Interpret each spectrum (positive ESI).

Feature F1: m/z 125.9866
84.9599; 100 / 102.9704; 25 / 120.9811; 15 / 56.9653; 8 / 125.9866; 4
Probably not a sample metabolite as such: calcium adduct ion, CaC3H4NO2+. Confidence 0.65. tR 2.7 min.

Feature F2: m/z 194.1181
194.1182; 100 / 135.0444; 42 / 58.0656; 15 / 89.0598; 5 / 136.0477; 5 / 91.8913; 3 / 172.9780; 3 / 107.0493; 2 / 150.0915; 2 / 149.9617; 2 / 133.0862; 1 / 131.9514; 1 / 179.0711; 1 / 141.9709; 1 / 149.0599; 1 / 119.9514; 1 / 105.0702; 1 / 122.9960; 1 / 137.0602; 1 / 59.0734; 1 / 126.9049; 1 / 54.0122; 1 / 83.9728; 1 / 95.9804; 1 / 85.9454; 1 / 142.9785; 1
Tentative composition C11H16NO2+. Confidence 0.66. tR 2.5 min.
Chance of each structure for C11H16NO2 [M]+: (3-carboxyphenyl)methyl-trimethylazanium, C[N+](C)(C)Cc1cccc(C(=O)O)c1 47%; (4-carboxyphenyl)methyl-trimethylazanium, C[N+](C)(C)Cc1ccc(C(=O)O)cc1 5%; not listed 48%
Peaks: m/z 58.0656 C3H8N+; m/z 107.0493 C7H7O+; m/z 135.0444 C8H7O2+; m/z 150.0915 C9H12NO+; m/z 194.1182 C11H16NO2+ (precursor)

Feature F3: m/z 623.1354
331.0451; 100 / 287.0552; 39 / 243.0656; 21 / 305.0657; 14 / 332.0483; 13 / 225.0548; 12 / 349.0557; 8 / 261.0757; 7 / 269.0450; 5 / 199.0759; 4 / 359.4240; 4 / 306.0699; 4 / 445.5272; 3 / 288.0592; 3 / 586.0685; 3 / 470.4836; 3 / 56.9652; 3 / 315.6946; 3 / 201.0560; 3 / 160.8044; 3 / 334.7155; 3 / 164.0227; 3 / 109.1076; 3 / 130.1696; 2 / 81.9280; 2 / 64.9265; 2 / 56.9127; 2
Tentative formulas, best first: C26H27N2O16+, score 0.10. tR 2.3 min.

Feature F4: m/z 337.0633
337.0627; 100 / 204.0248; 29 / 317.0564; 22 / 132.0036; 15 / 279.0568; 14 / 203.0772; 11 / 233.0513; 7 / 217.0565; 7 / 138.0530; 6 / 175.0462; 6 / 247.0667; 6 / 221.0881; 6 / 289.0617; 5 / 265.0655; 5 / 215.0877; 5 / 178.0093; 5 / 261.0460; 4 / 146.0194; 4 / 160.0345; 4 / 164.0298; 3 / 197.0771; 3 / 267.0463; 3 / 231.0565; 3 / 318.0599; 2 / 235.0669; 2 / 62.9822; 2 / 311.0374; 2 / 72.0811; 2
Losses from the precursor: HF to 317.0564. Low-mass fragments fit 72.0811 C4H10N+. tR 2.6 min.

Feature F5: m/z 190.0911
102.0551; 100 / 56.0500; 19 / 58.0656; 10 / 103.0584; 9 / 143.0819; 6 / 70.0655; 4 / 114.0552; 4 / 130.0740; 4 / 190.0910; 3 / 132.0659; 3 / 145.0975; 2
[M+H]+ of C7H12N2O4; best candidate, uncertain: 2-[3-(carboxymethyl)imidazolidin-1-yl]acetic acid, O=C(O)CN1CCN(CC(=O)O)C1. What was isolated is the M+1 isotope of that ion. Confidence 0.55. tR 2.5 min.

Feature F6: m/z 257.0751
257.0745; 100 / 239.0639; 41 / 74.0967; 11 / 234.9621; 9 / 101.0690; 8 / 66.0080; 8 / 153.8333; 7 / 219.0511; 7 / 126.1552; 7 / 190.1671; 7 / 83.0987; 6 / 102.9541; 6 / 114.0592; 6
Ion formula C8H14N2NaO6+; adduct and structure open. Another ion of the same compound would help confirm this. tR 2.5 min.

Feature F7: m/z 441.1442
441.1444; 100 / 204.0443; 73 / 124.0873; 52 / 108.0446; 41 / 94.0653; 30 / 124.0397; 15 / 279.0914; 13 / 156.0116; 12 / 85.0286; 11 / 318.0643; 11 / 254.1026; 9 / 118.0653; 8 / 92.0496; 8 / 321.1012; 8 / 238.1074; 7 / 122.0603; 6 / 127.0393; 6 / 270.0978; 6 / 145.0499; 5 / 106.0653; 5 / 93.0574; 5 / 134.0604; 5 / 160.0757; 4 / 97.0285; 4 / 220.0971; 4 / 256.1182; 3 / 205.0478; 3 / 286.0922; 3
Likely Cc1cc(C)nc(NS(=O)(=O)c2ccc(NC3OC(CO)C(O)C(O)C3O)cc2)n1 (C18H24N4O7S, [M+H]+). Confidence 0.72. tR 2.8 min.
Chance of each structure for C18H24N4O7S [M+H]+: Cc1cc(C)nc(NS(=O)(=O)c2ccc(NC3OC(CO)C(O)C(O)C3O)cc2)n1 72%; not listed 28%
Peaks: m/z 85.0286 C4H5O2+; m/z 92.0496 C6H6N+; m/z 94.0653 C6H8N+; m/z 97.0285 C5H5O2+; m/z 106.0653 C7H8N+; m/z 108.0446 C6H6NO+; m/z 118.0653 C8H8N+; m/z 122.0603 C7H8NO+; m/z 124.0397 C6H6NO2+; m/z 124.0873 C6H10N3+ (*Nc1nc(C)cc(C)n1); m/z 127.0393 C6H7O3+; m/z 134.0604 C8H8NO+; m/z 145.0499 C6H9O4+; m/z 156.0116 C6H6NO2S+; m/z 160.0757 C10H10NO+; m/z 220.0971 C12H14NO3+; m/z 238.1074 C12H16NO4+; m/z 254.1026 C12H16NO5+ (*c1ccc(NC2OC(CO)C(O)C(O)C2O)cc1); m/z 256.1182 C12H18NO5+ (*c1ccc(NC2OC(CO)C(O)C(O)C2O)cc1); m/z 270.0978 C12H16NO6+; m/z 279.0914 C12H15N4O2S+ (*Nc1ccc(S(=O)(=O)Nc2nc(C)cc(C)n2)cc1); m/z 286.0922 C12H16NO7+; m/z 318.0643 C12H16NO7S+ (*S(=O)(=O)c1ccc(NC2OC(CO)C(O)C(O)C2O)cc1); m/z 441.1444 C18H25N4O7S+ (precursor)

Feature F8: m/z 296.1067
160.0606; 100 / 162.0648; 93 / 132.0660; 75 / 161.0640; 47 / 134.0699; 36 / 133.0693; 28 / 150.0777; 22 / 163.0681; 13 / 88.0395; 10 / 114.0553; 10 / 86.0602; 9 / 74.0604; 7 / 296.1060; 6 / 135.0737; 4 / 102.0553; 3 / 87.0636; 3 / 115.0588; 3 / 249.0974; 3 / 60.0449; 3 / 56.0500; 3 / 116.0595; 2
Low-mass fragments fit 132.0660 C5H10NO3+, 114.0553 C5H8NO2+, 88.0395 C3H6NO2+, 86.0602 C4H8NO+, 74.0604 C3H8NO+. tR 2.5 min.

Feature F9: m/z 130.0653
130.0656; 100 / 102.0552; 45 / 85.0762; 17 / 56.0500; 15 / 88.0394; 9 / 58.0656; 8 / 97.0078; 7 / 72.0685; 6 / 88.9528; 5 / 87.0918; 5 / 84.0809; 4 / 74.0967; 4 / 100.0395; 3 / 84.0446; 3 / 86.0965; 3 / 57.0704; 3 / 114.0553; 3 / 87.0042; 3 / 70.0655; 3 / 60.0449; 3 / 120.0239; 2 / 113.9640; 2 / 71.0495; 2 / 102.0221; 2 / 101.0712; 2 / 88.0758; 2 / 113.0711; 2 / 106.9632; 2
Ion formula C9H8N+; adduct and structure open. Possibly formed in the source. tR 2.7 min.

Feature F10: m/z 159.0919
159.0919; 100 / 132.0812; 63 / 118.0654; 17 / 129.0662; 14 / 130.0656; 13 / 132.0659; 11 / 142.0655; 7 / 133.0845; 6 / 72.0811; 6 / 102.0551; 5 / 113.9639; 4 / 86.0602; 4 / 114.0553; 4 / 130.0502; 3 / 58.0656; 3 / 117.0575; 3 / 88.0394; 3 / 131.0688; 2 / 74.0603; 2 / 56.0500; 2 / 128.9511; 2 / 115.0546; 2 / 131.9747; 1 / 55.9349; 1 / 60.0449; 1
Ion C10H11N2+, likely [M+H]+ of C10H10N2; structure open. Confidence 0.75. tR 2.7 min.
Chance of each structure for C10H10N2 [M+H]+: 1,2,3,4-tetrahydropyrrolo[2,3-b]indole, c1ccc2c3c([nH]c2c1)NCC3 7%; 3-(aziridin-2-yl)-1H-indole, c1ccc2c(C3CN3)c[nH]c2c1 5%; 2-(1H-indol-3-yl)ethanimine, N=CCc1c[nH]c2ccccc12 4%; not listed 84%
Peaks: m/z 118.0654 C8H8N+; m/z 130.0656 C9H8N+; m/z 132.0812 C9H10N+; m/z 142.0655 C10H8N+; m/z 159.0919 C10H11N2+ (precursor)

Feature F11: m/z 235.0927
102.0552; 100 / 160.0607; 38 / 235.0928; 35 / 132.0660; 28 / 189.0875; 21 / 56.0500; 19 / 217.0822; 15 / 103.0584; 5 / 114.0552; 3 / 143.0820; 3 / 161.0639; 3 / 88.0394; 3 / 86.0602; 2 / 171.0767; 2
Likely Ethylenediaminetriacetic acid, O=C(O)CNCCN(CC(=O)O)CC(=O)O (C8H14N2O6, [M+H]+). Confidence 0.71. tR 2.7 min.
Chance of each structure for C8H14N2O6 [M+H]+: Ethylenediaminetriacetic acid, O=C(O)CNCCN(CC(=O)O)CC(=O)O 71%; not listed 29%
Peaks: m/z 56.0500 C3H6N+; m/z 102.0552 C4H8NO2+ (*CCNCC(=O)O); m/z 132.0660 C5H10NO3+; m/z 160.0607 C6H10NO4+ (*CCN(CC(=O)O)CC(=O)O); m/z 189.0875 C7H13N2O4+; m/z 217.0822 C8H13N2O5+; m/z 235.0928 C8H15N2O6+ (precursor)

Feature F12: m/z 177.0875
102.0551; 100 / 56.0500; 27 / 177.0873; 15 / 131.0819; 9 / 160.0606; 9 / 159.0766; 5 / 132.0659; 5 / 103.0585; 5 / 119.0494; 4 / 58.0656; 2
Likely Ethylenediaminediacetic acid, O=C(O)CNCCNCC(=O)O (C6H12N2O4, [M+H]+). Likely class: Carboxylic acids and derivatives. Confidence 0.72. tR 2.7 min.
Chance of each structure for C6H12N2O4 [M+H]+: Ethylenediaminediacetic acid, O=C(O)CNCCNCC(=O)O 72%; 2-[2-aminoethyl(carboxymethyl)amino]acetic acid, NCCN(CC(=O)O)CC(=O)O 11%; not listed 17%
Peaks: m/z 56.0500 C3H6N+; m/z 102.0551 C4H8NO2+ (*CCNCC(=O)O); m/z 131.0819 C5H11N2O2+; m/z 132.0659 C5H10NO3+; m/z 159.0766 C6H11N2O3+; m/z 160.0606 C6H10NO4+; m/z 177.0873 C6H13N2O4+ (precursor)

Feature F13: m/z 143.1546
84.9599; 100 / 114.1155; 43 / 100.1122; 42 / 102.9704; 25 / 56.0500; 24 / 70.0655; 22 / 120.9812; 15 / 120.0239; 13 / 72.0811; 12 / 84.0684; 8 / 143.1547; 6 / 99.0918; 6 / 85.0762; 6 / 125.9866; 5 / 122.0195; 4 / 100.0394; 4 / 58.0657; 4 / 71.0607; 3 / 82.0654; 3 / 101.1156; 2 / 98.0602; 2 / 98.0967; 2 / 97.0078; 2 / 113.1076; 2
Ion C8H19N2+, likely [M+H]+ of C8H18N2; structure open. tR 2.8 min.

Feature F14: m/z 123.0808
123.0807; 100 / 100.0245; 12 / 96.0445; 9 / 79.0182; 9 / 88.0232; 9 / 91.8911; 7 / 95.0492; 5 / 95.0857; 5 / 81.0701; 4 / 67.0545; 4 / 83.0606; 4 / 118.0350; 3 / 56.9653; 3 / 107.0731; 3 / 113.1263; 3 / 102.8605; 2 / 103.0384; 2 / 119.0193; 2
Ion C8H11O+, likely [M+H]+ of C8H10O; structure open. tR 2.5 min.

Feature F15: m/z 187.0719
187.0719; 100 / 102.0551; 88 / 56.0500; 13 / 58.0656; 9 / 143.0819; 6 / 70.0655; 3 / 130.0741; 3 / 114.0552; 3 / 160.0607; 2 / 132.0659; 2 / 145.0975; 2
Tentative composition C7H11N2O4+. Confidence 0.60. tR 2.6 min.
Chance of each structure for C7H11N2O4 [M]+: O=C(O)C[N+]1(CC(=O)O)C=NCC1 11%; not listed 89%
Peaks: m/z 56.0500 C3H6N+; m/z 58.0656 C3H8N+; m/z 102.0551 C4H8NO2+; m/z 143.0819 C6H11N2O2+; m/z 187.0719 C7H11N2O4+ (precursor)

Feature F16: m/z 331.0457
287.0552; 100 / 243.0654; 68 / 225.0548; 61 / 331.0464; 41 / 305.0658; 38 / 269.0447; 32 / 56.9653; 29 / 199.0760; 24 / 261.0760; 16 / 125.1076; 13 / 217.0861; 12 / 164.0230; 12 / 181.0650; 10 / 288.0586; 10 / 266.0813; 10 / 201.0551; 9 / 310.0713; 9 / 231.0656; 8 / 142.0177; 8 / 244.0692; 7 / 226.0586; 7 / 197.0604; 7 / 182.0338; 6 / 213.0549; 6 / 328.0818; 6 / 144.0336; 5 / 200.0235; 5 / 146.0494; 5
Losses from the precursor: CO2 to 287.0552. Low-mass fragments fit 125.1076 C7H13N2+. tR 2.3 min.

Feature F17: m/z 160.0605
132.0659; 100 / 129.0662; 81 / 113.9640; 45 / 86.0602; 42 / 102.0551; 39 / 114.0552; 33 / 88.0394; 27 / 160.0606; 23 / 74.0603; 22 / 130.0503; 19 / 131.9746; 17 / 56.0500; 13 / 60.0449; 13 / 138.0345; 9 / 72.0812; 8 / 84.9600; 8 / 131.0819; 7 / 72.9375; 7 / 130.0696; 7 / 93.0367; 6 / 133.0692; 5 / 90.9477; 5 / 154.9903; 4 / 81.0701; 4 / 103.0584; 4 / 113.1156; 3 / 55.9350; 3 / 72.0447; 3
Ion formula C6H10NO4+; adduct and structure open. Confidence 0.98. tR 2.7 min.
Chance of each structure: N-(2-hydroxyethyl)iminodiacetic acid, O=C(O)CN(CCO)CC(=O)O as [M+H-H2O]+ 26%; 2-(2-oxomorpholin-4-yl)acetic acid, O=C(O)CN1CCOC(=O)C1 as [M+H]+ 5%; not listed 69%
Peaks: m/z 56.0500 C3H6N+; m/z 60.0449 C2H6NO+; m/z 72.0812 C4H10N+; m/z 74.0603 C3H8NO+; m/z 86.0602 C4H8NO+; m/z 88.0394 C3H6NO2+; m/z 102.0551 C4H8NO2+; m/z 114.0552 C5H8NO2+; m/z 130.0503 C5H8NO3+; m/z 132.0659 C5H10NO3+; m/z 160.0606 C6H10NO4+ (precursor)

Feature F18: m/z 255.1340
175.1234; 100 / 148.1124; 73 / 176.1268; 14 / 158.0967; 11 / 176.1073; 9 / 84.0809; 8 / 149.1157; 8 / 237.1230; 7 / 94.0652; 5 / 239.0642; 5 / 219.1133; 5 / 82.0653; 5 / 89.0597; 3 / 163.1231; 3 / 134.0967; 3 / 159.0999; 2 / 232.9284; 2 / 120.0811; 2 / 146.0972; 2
[M+H]+ of C12H18N2O4; best candidate, uncertain: pyrraline, NC(CCCCn1c(C=O)ccc1CO)C(=O)O. Confidence 0.69. tR 2.5 min.
Chance of each structure for C12H18N2O4 [M+H]+: pyrraline, NC(CCCCn1c(C=O)ccc1CO)C(=O)O 69%; NC(CCCCc1cc(CO)[nH]c1C=O)C(=O)O 4%; not listed 27%
Peaks: m/z 82.0653 C5H8N+; m/z 84.0809 C5H10N+; m/z 94.0652 C6H8N+; m/z 148.1124 C10H14N+; m/z 158.0967 C11H12N+; m/z 175.1234 C11H15N2+; m/z 176.1073 C11H14NO+; m/z 219.1133 C12H15N2O2+; m/z 237.1230 C12H17N2O3+

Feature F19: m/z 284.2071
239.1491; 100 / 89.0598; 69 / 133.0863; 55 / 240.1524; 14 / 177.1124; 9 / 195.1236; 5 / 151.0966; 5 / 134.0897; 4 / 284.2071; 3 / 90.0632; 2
[M+NH4]+ of C12H26O6; best candidate, uncertain: 3,6,9,12,15-Pentaoxaheptadecan-1-ol, CCOCCOCCOCCOCCOCCO. Confidence 0.55. tR 2.7 min.
Chance of each structure for C12H26O6 [M+NH4]+: 3,6,9,12,15-Pentaoxaheptadecan-1-ol, CCOCCOCCOCCOCCOCCO 55%; not listed 45%
Peaks: m/z 89.0598 C4H9O2+; m/z 133.0863 C6H13O3+; m/z 151.0966 C6H15O4+; m/z 195.1236 C8H19O5+; m/z 239.1491 C10H23O6+; m/z 284.2071 C12H30NO6+ (precursor)

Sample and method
Species: Rattus norvegicus
Mass spectrometer: Q Exactive
Sex: female
Dataset: Nicotine Feeding Response Metabolomics
Keywords: nicotine, untargetted metabolomics
